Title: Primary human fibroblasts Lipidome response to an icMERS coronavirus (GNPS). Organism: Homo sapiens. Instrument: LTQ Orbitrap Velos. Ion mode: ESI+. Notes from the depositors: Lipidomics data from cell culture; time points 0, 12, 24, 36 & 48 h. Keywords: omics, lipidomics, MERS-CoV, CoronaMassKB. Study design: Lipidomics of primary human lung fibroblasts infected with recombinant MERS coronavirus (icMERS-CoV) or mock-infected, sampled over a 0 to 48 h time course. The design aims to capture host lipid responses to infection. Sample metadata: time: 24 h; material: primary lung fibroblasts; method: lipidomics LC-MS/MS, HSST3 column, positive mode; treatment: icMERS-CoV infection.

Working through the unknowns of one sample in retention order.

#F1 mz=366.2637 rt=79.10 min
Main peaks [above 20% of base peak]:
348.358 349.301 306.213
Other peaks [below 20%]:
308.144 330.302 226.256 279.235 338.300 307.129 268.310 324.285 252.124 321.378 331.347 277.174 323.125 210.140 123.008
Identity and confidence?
Tentative composition C21H36NO4+. A better scan would help confirm this. Much of the strong signal is not assigned to this ion.

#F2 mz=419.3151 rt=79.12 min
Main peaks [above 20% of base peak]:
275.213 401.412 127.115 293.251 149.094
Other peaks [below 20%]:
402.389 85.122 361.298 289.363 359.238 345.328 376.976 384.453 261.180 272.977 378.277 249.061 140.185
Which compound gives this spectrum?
Tentative composition C26H43O4+. Much of the strong signal is not assigned to this ion.

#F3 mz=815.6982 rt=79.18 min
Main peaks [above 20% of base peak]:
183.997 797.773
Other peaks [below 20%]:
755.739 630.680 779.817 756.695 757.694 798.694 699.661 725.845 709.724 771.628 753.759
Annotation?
Tentative composition C47H96N2O6P+. A better scan would help confirm this. Much of the strong signal is not assigned to this ion.

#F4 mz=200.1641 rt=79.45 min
Main peaks [above 20% of base peak]:
158.117 [C8H16NO2+] 116.107 [C6H14NO+] 200.164 [C11H22NO2+ precursor] 139.123 140.126
Other peaks [below 20%]:
98.096 [C6H12N+] 140.107 [C8H14NO+] 97.076 99.080 158.152 142.086
Annotation?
C11H22NO2+; most likely C11H21NO2 as [M+H]+. No structure assigned. (p = 0.74)

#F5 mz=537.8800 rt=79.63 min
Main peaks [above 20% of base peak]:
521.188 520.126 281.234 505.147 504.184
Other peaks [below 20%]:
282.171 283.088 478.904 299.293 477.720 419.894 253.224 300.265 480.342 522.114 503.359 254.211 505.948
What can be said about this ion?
Likely inorganic or metal-containing ion. A better scan would help confirm this. (p = 0.78)

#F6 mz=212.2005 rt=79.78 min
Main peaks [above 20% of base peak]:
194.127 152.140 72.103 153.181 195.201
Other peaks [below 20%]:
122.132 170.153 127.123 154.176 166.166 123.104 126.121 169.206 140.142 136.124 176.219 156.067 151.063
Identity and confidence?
C13H26NO+; most likely C13H25NO as [M+H]+. No structure assigned. Much of the strong signal is not assigned to this ion.

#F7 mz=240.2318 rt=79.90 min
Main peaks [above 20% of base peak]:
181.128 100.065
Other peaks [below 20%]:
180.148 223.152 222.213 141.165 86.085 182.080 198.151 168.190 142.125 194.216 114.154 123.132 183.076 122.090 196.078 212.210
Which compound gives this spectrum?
Tentative composition C15H30NO+. Much of the strong signal is not assigned to this ion.

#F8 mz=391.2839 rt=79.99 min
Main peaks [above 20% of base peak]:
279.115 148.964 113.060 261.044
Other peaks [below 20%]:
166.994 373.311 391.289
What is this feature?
Ion formula C24H39O4+; adduct and structure open. A better scan would help confirm this. Much of the strong signal is not assigned to this ion.

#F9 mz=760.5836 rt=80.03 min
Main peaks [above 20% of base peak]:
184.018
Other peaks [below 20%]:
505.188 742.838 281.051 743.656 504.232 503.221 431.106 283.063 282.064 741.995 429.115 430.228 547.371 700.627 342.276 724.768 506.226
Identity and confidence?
Ion formula C42H83NO8P+; adduct and structure open. A better scan would help confirm this. Much of the strong signal is not assigned to this ion.

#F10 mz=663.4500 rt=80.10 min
Main peaks [above 20% of base peak]:
551.327 [C34H48O4P+] 495.264 [C30H40O4P+] 607.389 [C38H56O4P+]
Other peaks [below 20%]:
663.452 [C42H64O4P+ precursor] 439.201
Best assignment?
[M+H]+ of C42H63O4P; probably Tris(2,4-di-tert-butylphenyl)phosphate, CC(C)(C)c1ccc(OP(=O)(Oc2ccc(C(C)(C)C)cc2C(C)(C)C)Oc2ccc(C(C)(C)C)cc2C(C)(C)C)c(C(C)(C)C)c1 or a near isomer. (p = 0.75).
Chance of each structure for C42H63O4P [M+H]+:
Tris(2,4-di-tert-butylphenyl)phosphate, CC(C)(C)c1ccc(OP(=O)(Oc2ccc(C(C)(C)C)cc2C(C)(C)C)Oc2ccc(C(C)(C)C)cc2C(C)(C)C)c(C(C)(C)C)c1 49%
tris(3,5-ditert-butylphenyl) phosphate, CC(C)(C)c1cc(OP(=O)(Oc2cc(C(C)(C)C)cc(C(C)(C)C)c2)Oc2cc(C(C)(C)C)cc(C(C)(C)C)c2)cc(C(C)(C)C)c1 4%
not listed 47%

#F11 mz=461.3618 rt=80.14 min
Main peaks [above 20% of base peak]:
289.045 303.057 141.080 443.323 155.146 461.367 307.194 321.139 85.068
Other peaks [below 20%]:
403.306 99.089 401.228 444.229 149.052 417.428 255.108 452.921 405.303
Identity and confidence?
Tentative composition C29H49O4+. A better scan would help confirm this. Much of the strong signal is not assigned to this ion.

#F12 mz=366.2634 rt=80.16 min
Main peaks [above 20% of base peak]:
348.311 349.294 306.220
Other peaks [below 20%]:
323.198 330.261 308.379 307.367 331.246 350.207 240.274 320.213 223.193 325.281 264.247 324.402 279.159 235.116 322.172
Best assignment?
Tentative composition C21H36NO4+. A better scan would help confirm this. Much of the strong signal is not assigned to this ion.

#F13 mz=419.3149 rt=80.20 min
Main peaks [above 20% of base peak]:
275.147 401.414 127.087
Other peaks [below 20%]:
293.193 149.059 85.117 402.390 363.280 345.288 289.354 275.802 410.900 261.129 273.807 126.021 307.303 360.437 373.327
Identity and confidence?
Tentative composition C26H43O4+. A better scan would help confirm this. Much of the strong signal is not assigned to this ion.

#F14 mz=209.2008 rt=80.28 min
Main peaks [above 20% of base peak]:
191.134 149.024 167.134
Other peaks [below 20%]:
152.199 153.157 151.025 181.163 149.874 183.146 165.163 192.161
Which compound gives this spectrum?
Ion formula C13H25N2+; adduct and structure open. A better scan would help confirm this. Much of the strong signal is not assigned to this ion.

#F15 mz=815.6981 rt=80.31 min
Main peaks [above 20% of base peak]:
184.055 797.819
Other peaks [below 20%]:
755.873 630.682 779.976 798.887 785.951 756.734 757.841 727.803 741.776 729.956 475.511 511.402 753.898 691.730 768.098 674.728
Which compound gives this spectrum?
Tentative composition C47H96N2O6P+. Much of the strong signal is not assigned to this ion.

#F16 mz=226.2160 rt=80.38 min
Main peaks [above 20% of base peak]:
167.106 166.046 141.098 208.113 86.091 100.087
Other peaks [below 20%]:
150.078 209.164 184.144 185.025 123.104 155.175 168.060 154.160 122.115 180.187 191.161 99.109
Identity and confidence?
Tentative composition C14H28NO+. A better scan would help confirm this. Much of the strong signal is not assigned to this ion.

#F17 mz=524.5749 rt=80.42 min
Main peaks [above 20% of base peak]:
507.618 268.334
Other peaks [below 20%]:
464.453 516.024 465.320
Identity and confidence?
Tentative composition C35H74NO+. A better scan would help confirm this.

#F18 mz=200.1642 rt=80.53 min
Main peaks [above 20% of base peak]:
158.117 [C8H16NO2+] 116.107 [C6H14NO+] 200.164 [C11H22NO2+ precursor] 139.123
Other peaks [below 20%]:
140.126 98.096 [C6H12N+] 140.106 [C8H14NO+] 99.080 158.152 97.076
Best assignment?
C11H22NO2+; most likely C11H21NO2 as [M+H]+. No structure assigned. (p = 0.74)

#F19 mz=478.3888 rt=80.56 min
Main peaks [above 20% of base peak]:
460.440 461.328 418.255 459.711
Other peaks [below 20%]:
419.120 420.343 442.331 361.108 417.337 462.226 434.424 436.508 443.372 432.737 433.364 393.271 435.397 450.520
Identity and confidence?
Tentative composition C29H52NO4+. Much of the strong signal is not assigned to this ion.

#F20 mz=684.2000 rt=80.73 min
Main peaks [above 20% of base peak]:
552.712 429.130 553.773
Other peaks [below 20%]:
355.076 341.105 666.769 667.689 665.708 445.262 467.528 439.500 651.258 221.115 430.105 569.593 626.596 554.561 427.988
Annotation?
Likely siloxane background ion. A better scan would help confirm this. (p = 0.93)

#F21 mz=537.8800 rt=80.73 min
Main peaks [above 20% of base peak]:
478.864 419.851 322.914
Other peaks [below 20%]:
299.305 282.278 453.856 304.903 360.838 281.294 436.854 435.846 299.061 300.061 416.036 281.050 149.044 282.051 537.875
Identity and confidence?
Likely inorganic or metal-containing ion. (p = 0.80)

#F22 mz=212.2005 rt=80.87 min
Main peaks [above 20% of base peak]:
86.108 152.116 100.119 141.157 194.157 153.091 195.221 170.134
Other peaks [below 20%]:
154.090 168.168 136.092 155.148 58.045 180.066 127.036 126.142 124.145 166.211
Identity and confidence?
Tentative composition C13H26NO+. Much of the strong signal is not assigned to this ion.

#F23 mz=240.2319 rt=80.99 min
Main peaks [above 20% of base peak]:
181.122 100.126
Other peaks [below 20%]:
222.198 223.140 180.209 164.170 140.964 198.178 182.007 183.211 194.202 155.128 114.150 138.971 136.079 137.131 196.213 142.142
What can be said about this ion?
Tentative composition C15H30NO+. A better scan would help confirm this. Much of the strong signal is not assigned to this ion.

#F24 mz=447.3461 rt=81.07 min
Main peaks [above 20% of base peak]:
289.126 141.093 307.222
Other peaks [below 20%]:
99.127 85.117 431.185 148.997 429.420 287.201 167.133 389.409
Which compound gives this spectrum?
Tentative composition C28H47O4+. Much of the strong signal is not assigned to this ion.

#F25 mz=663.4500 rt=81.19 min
Main peaks [above 20% of base peak]:
551.327 [C34H48O4P+] 495.264 [C30H40O4P+] 607.389 [C38H56O4P+]
Other peaks [below 20%]:
663.454 [C42H64O4P+ precursor] 439.202 [C26H32O4P+]
Best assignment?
[M+H]+ of C42H63O4P; probably Tris(2,4-di-tert-butylphenyl)phosphate, CC(C)(C)c1ccc(OP(=O)(Oc2ccc(C(C)(C)C)cc2C(C)(C)C)Oc2ccc(C(C)(C)C)cc2C(C)(C)C)c(C(C)(C)C)c1 or a near isomer. (p = 0.75).
Chance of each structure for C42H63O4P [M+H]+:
Tris(2,4-di-tert-butylphenyl)phosphate, CC(C)(C)c1ccc(OP(=O)(Oc2ccc(C(C)(C)C)cc2C(C)(C)C)Oc2ccc(C(C)(C)C)cc2C(C)(C)C)c(C(C)(C)C)c1 49%
tris(3,5-ditert-butylphenyl) phosphate, CC(C)(C)c1cc(OP(=O)(Oc2cc(C(C)(C)C)cc(C(C)(C)C)c2)Oc2cc(C(C)(C)C)cc(C(C)(C)C)c2)cc(C(C)(C)C)c1 4%
not listed 47%
